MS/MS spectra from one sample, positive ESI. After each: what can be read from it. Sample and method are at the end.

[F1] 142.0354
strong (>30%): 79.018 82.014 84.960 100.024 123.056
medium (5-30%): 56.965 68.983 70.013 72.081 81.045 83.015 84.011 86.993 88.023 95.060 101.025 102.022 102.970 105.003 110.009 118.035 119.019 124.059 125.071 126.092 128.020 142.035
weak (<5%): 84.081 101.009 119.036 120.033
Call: Mass differences fit C2H2O to 100.024, C2H4O2 to 82.014. No confident formula. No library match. Retention 20 s.

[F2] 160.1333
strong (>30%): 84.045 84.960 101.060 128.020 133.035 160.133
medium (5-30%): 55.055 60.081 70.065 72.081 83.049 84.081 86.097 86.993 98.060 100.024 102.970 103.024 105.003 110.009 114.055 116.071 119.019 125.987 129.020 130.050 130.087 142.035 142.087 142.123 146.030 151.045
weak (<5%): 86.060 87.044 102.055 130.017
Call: Ion formula C8H18NO2+; adduct and structure open. Retention 20 s.

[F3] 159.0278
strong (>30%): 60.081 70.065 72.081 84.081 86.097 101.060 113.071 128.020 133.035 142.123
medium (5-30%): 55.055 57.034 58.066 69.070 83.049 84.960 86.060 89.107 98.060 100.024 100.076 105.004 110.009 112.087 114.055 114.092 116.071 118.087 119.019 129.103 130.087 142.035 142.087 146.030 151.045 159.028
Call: Ion formula C5H4N4NaO+; adduct and structure open. Another ion of the same compound would help confirm this. Much of the strong signal is not assigned to this ion. Retention 21 s.

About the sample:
Organism or sample type: Mus musculus
MS platform: Q-Exactive
Study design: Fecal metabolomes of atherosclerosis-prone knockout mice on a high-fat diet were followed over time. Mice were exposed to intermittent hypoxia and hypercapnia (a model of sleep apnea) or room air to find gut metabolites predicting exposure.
Material: feces
Data set: assorted dataset
